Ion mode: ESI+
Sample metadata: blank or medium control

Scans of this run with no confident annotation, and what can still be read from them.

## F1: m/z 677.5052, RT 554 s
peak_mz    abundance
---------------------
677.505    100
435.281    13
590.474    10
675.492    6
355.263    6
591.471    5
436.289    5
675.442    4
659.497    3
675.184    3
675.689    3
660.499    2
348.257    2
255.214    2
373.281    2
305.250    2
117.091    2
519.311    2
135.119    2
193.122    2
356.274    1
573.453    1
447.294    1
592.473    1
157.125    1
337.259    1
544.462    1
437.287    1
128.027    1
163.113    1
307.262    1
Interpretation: Best ion formula, uncertain: C37H70N2NaO7+.
Candidates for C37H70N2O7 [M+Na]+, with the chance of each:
- CC(C)CCCCCCCCCCCC(=O)OC(CCCCCCCCCCCC(C)C)CC(=O)NCC(=O)NC(CO)C(=O)O: 0.40
- none of these: 0.60
Assigned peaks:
- 117.091 C6H13O2+
- 163.113 C11H15O+
- 193.122 C12H17O2+
- 305.250 C20H33O2+
- 356.274 C18H39NNaO4+
- 373.281 C21H38N2NaO2+
- 435.281 C22H40N2NaO5+
- 659.497 C37H68N2NaO6+ loss of H2O
- 677.505 precursor

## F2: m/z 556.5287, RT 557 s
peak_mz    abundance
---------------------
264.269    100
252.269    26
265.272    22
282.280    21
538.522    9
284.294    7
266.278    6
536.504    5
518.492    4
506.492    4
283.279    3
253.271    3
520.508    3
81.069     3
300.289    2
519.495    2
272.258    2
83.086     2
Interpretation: A weak lead: Cer 34:0;O3, C34H69NO4, [M+H]+.
Assigned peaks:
- 252.269 C17H34N+
- 264.269 C18H34N+
- 282.280 C18H36NO+
- 284.294 C18H38NO+
- 538.522 C34H68NO3+ loss of H2O

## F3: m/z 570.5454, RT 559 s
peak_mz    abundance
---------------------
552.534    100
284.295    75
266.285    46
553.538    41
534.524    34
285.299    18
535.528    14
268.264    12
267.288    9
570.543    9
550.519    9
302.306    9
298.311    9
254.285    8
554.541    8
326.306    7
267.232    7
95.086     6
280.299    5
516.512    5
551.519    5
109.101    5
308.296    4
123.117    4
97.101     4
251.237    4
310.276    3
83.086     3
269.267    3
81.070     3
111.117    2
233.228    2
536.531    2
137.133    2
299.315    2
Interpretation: A weak lead: Cer 35:0;O3, C35H71NO4, [M+H]+.
Assigned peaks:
- 95.086 C7H11+
- 109.101 C8H13+
- 254.285 C17H36N+
- 266.285 C18H36N+
- 267.232 C17H31O2+
- 268.264 C17H34NO+
- 280.299 C19H38N+
- 284.295 C18H38NO+
- 298.311 C19H40NO+
- 302.306 C18H40NO2+
- 308.296 C20H38NO+
- 326.306 C20H40NO2+
- 516.512 C35H66NO+ loss of 3 H2O
- 534.524 C35H68NO2+ loss of 2 H2O
- 552.534 C35H70NO3+ loss of H2O
- 570.543 precursor

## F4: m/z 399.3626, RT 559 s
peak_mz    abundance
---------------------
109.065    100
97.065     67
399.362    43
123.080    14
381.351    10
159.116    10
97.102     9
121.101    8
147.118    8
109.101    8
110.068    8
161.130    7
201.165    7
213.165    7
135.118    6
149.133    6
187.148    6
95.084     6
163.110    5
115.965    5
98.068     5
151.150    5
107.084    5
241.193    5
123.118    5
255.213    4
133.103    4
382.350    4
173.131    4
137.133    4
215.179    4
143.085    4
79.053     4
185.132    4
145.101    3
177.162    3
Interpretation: Tentatively campest-4-en-3-one, CC(C)C(C)CCC(C)C1CCC2C3CCC4=CC(=O)CCC4(C)C3CCC12C (C28H46O, [M+H]+). Class: Steroids and steroid derivatives.
Candidates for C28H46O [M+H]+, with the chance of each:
- campest-4-en-3-one, CC(C)C(C)CCC(C)C1CCC2C3CCC4=CC(=O)CCC4(C)C3CCC12C: 0.68
- CCC(C)CCCC(C)C1CCC2C3CCC4=CC(=O)CCC4(C)C3CCC12C: 0.03
- none of these: 0.29
Assigned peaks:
- 97.065 C6H9O+
- 97.102 C7H13+
- 109.065 C7H9O+
- 109.101 C8H13+
- 121.101 C9H13+
- 123.080 C8H11O+
- 123.118 C9H15+
- 137.133 C10H17+
- 143.085 C11H11+
- 147.118 C11H15+
- 149.133 C11H17+
- 159.116 C12H15+
- 163.110 C11H15O+
- 187.148 C14H19+
- 201.165 C15H21+ loss of C13H26O
- 213.165 C16H21+ loss of C12H26O
- 215.179 C16H23+ loss of C12H24O
- 255.213 C19H27+ loss of C9H20O
- 381.351 C28H45+ loss of H2O
- 399.362 precursor

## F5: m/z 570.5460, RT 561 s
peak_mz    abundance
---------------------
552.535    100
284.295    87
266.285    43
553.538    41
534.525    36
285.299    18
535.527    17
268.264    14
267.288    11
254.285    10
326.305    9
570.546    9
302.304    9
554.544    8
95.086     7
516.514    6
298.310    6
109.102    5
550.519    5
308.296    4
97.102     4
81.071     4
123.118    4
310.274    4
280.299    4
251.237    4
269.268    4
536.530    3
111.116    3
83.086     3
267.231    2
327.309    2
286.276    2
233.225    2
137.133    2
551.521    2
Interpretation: A weak lead: Cer 35:0;O3, C35H71NO4, [M+H]+.
Assigned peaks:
- 95.086 C7H11+
- 97.102 C7H13+
- 109.102 C8H13+
- 254.285 C17H36N+
- 266.285 C18H36N+
- 268.264 C17H34NO+
- 284.295 C18H38NO+
- 298.310 C19H40NO+
- 302.304 C18H40NO2+
- 308.296 C20H38NO+
- 326.305 C20H40NO2+
- 516.514 C35H66NO+ loss of 3 H2O
- 534.525 C35H68NO2+ loss of 2 H2O
- 552.535 C35H70NO3+ loss of H2O
- 570.546 precursor

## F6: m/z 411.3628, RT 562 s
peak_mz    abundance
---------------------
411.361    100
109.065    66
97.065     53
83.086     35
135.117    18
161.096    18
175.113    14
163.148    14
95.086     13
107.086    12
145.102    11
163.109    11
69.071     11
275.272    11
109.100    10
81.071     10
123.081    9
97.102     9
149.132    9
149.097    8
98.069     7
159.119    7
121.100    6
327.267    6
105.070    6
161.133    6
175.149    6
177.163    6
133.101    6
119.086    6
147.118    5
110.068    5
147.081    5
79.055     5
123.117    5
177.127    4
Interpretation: Best ion formula, uncertain: C29H47O+. This scan alone may not settle the call.
Candidates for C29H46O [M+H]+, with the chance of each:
- C=C(C)C(C)(C)CCC(C)C1CCC2C3CCC4=CC(=O)CCC4(C)C3CCC12C: 0.03
- Stigmasta-4,22-dien-3-one, CCC(C=CC(C)C1CCC2C3CCC4=CC(=O)CCC4(C)C3CCC12C)C(C)C: 0.03
- C=C(CCC(C)C1CCC2C3CCC4=CC(=O)CCC4(C)C3CCC12C)C(C)(C)C: 0.03
- CCC(=CCC(C)C)C(C)C1CCC2C3CCC4=CC(=O)CCC4(C)C3CCC12C: 0.03
- none of these: 0.88
Assigned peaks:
- 69.071 C5H9+
- 79.055 C6H7+
- 81.071 C6H9+
- 83.086 C6H11+
- 95.086 C7H11+
- 97.065 C6H9O+
- 97.102 C7H13+
- 105.070 C8H9+
- 107.086 C8H11+
- 109.065 C7H9O+
- 119.086 C9H11+
- 121.100 C9H13+
- 123.081 C8H11O+
- 123.117 C9H15+
- 133.101 C10H13+
- 135.117 C10H15+
- 145.102 C11H13+
- 147.081 C10H11O+
- 147.118 C11H15+
- 149.097 C10H13O+
- 149.132 C11H17+
- 161.096 C11H13O+
- 161.133 C12H17+
- 163.148 C12H19+
- 175.149 C13H19+
- 177.127 C12H17O+
- 177.163 C13H21+
- 275.272 C20H35+ loss of C9H12O
- 327.267 C23H35O+ loss of C6H12
- 411.361 precursor

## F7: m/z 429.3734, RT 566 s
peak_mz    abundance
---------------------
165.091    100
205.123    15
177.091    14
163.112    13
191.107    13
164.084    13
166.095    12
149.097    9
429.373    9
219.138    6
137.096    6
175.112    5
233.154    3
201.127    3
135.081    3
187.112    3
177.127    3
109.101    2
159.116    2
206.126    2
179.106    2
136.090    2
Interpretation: C29H49O2+; most likely C29H48O2 as [M+H]+. No structure assigned. Class: Prenol lipids.
Candidates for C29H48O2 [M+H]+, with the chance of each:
- C=C(C)CCCC(C)CCCC(C)CCCC1(C)CCc2c(C)c(O)c(C)c(C)c2O1: 0.30
- C=C(C)C(CCC(C)CCCC(C)C)CCC1(C)CCc2c(C)c(O)c(C)c(C)c2O1: 0.03
- none of these: 0.67
Assigned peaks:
- 137.096 C9H13O+
- 149.097 C10H13O+
- 163.112 C11H15O+
- 165.091 C10H13O2+
- 175.112 C12H15O+
- 177.091 C11H13O2+
- 191.107 C12H15O2+
- 205.123 C13H17O2+
- 219.138 C14H19O2+
- 429.373 precursor

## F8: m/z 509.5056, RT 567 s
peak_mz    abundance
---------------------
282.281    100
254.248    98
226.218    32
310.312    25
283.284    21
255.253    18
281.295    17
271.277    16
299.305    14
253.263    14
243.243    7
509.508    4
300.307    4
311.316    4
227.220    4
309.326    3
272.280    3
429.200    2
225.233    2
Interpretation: Tentatively N-[2-(tetradecanoylamino)ethyl]hexadecanamide, CCCCCCCCCCCCCCCC(=O)NCCNC(=O)CCCCCCCCCCCCC or a related isomer (C32H64N2O2, [M+H]+). Class: Fatty Acyls.
Candidates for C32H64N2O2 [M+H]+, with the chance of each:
- N-[2-(tetradecanoylamino)ethyl]hexadecanamide, CCCCCCCCCCCCCCCC(=O)NCCNC(=O)CCCCCCCCCCCCC: 0.50
- none of these: 0.50
Assigned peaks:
- 226.218 C14H28NO+
- 243.243 C14H31N2O+
- 253.263 C16H33N2+
- 254.248 C16H32NO+
- 281.295 C18H37N2+
- 282.281 C18H36NO+
- 299.305 C18H39N2O+
- 310.312 C20H40NO+ loss of C12H25NO
- 509.508 precursor

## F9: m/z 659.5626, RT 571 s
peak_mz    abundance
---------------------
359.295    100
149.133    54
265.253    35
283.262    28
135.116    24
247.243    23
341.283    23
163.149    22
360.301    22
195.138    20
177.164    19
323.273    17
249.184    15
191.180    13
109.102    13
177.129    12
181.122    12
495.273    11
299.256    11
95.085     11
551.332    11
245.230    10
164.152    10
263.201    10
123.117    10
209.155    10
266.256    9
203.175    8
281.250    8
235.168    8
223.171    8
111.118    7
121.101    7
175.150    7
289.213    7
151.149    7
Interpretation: C42H75O5+; most likely C42H74O5 as [M+H]+. No structure assigned. Class: Steroids and steroid derivatives.
Assigned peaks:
- 95.085 C7H11+
- 109.102 C8H13+
- 111.118 C8H15+
- 121.101 C9H13+
- 123.117 C9H15+
- 135.116 C10H15+
- 149.133 C11H17+
- 151.149 C11H19+
- 163.149 C12H19+
- 177.129 C12H17O+
- 177.164 C13H21+
- 181.122 C11H17O2+
- 191.180 C14H23+
- 195.138 C12H19O2+
- 209.155 C13H21O2+
- 223.171 C14H23O2+
- 235.168 C15H23O2+
- 247.243 C18H31+
- 249.184 C16H25O2+
- 263.201 C17H27O2+
- 265.253 C18H33O+
- 283.262 C18H35O2+
- 299.256 C18H35O3+
- 323.273 C24H35+
- 341.283 C24H37O+
- 359.295 C24H39O2+

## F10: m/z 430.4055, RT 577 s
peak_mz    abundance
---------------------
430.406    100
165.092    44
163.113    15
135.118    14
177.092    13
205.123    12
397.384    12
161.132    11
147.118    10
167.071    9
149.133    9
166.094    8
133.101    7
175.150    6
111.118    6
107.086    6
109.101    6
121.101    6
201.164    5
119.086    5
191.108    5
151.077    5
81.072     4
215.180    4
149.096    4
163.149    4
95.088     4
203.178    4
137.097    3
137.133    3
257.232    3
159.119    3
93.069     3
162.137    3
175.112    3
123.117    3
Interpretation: Best ion formula, uncertain: C29H52NO+.

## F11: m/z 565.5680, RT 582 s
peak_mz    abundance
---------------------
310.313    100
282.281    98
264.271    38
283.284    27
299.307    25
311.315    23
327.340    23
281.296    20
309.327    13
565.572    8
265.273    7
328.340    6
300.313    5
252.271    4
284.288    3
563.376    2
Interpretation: Likely N-[2-(hexadecanoylamino)ethyl]octadecanamide, CCCCCCCCCCCCCCCCCC(=O)NCCNC(=O)CCCCCCCCCCCCCCC or a close isomer (C36H72N2O2, [M+H]+).
Candidates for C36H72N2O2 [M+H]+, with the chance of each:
- N-[2-(hexadecanoylamino)ethyl]octadecanamide, CCCCCCCCCCCCCCCCCC(=O)NCCNC(=O)CCCCCCCCCCCCCCC: 0.72
- none of these: 0.28
Assigned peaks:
- 264.271 C18H34N+
- 281.296 C18H37N2+
- 282.281 C18H36NO+
- 299.307 C18H39N2O+
- 309.327 C20H41N2+
- 310.313 C20H40NO+
- 565.572 precursor

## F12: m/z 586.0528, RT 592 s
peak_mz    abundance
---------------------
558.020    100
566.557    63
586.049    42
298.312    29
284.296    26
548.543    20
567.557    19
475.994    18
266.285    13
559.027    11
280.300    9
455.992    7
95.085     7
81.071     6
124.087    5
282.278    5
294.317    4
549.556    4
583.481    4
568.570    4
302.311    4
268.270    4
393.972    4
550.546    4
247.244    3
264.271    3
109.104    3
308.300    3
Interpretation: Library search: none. Formula: undetermined. Losses from the precursor: C2H4 to 558.020. Small ions: 95.085 C7H11+, 81.071 C6H9+.
